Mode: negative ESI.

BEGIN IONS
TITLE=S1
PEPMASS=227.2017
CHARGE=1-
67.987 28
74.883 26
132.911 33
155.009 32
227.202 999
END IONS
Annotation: Best ion formula, uncertain: C14H27O2-. RT = 695 s Collision energy 35.

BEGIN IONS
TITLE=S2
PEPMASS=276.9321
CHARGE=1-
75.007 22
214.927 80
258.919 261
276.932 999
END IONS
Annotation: Likely inorganic or metal-containing ion. A better scan would help confirm this. (p = 0.78). RT = 778 s Collision energy 35.

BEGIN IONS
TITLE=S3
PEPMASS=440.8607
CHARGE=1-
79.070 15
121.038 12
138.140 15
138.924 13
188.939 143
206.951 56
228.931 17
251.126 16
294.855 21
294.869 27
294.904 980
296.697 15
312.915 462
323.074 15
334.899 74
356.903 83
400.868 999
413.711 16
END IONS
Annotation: Likely inorganic or metal-containing ion. (p = 0.80). RT = 930 s Collision energy 35.

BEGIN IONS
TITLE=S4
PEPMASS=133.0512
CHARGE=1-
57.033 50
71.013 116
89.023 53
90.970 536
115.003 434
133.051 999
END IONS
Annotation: Best ion formula, uncertain: C5H9O4-. A better scan would help confirm this. The spectrum may be mixed. RT = 653 s Collision energy 35.

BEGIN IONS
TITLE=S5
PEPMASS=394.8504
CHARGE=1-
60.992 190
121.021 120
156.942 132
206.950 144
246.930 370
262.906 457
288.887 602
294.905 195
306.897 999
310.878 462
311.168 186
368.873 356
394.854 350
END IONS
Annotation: Likely inorganic or metal-containing ion. (p = 0.80). RT = 919 s Collision energy 35.

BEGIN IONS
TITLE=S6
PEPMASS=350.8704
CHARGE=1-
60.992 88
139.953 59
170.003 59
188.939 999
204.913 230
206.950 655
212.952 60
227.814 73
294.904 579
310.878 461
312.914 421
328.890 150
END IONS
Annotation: Likely inorganic or metal-containing ion. (p = 0.80). RT = 926 s Collision energy 35.

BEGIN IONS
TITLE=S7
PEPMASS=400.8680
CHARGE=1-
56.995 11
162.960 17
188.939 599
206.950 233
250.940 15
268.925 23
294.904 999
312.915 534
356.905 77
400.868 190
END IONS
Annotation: Likely inorganic or metal-containing ion. (p = 0.80). RT = 927 s Collision energy 35.

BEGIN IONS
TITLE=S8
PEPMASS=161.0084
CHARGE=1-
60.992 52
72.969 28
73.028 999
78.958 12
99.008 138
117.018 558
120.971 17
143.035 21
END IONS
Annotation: Ion formula C5H5O6-; adduct and structure open. RT = 681 s Collision energy 35.

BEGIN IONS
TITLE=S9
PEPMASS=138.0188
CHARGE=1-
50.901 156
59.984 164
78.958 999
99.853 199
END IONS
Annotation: Likely inorganic or metal-containing ion. (p = 0.65). RT = 748 s Collision energy 35.

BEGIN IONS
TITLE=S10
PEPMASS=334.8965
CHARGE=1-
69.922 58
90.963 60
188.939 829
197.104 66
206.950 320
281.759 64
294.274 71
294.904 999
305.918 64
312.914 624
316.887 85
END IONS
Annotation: Likely inorganic or metal-containing ion. (p = 0.80). RT = 902 s Collision energy 35.

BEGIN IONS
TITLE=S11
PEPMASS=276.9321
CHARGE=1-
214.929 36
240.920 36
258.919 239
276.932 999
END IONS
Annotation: Likely inorganic or metal-containing ion. (p = 0.80). RT = 754 s Collision energy 35.

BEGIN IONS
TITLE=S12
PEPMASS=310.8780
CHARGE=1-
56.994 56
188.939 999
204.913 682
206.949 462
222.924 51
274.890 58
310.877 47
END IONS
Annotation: Likely inorganic or metal-containing ion. (p = 0.80). RT = 913 s Collision energy 35.

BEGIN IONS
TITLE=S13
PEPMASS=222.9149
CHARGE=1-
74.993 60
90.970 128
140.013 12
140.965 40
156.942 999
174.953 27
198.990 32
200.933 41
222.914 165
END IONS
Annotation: Likely inorganic or metal-containing ion. (p = 0.80). RT = 895 s Collision energy 35.

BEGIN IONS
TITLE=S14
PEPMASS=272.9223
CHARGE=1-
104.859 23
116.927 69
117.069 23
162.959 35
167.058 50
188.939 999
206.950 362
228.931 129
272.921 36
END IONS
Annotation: Likely inorganic or metal-containing ion. (p = 0.80). RT = 919 s Collision energy 35.

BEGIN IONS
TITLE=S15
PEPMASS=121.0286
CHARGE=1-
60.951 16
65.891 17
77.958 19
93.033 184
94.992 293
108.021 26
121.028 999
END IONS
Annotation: Losses from the precursor: CO to 93.033. Low-mass fragments fit 108.021 C4H2N3O-. Formula: undetermined. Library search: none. RT = 774 s Collision energy 35.

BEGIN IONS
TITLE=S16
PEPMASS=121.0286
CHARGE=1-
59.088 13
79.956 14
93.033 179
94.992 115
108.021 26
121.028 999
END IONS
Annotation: Losses from the precursor: CO to 93.033. Low-mass fragments fit 108.021 C4H2N3O-. Formula: undetermined. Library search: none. RT = 653 s Collision energy 35.

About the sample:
Species: Mus musculus
Instrument: Thermo Q Exactive Orbitrap
Preparation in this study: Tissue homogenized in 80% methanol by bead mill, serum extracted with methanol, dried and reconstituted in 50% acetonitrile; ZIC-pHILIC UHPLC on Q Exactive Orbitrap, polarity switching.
Treatment: 13C-glucose infusion of dam for 3 hours
Health: diabetic pregnancy (hyperglycemic)
Genotype: Akita diabetic dam
Time: embryonic day 10
Material: fetal heart
Data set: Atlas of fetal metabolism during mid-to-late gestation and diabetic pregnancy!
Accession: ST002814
